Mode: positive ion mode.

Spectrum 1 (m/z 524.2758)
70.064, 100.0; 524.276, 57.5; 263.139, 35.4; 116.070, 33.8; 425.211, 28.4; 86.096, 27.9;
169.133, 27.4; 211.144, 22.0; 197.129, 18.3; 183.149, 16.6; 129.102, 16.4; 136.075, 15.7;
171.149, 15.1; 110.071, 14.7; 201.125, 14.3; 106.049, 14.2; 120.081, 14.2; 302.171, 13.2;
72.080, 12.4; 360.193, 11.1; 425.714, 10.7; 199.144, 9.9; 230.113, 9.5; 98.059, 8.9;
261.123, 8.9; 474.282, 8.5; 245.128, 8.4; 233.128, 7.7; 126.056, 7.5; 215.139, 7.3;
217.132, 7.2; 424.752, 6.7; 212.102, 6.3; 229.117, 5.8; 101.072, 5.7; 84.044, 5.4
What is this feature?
Small ions: 169.133 C9H17N2O+, 136.075 C8H10NO+, 129.102 C6H13N2O+, 116.070 C5H10NO2+, 106.049 C3H8NO3+, 86.096 C5H12N+, 84.044 C4H6NO+, 70.064 C4H8N+. Commonly read as 136.075 (tyrosine immonium), 86.096 (leucine or isoleucine immonium), 70.064 (proline immonium), though other structures fit. Eluted at 5.1 min.

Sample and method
Species: Burkholderia
Acquired on: impact
Medium: LB
Strain: Burkholderia dolosa AU0645
Time: 48 h
Extract: solid-phase extraction
Study: Burkholderia trimethoprim LB
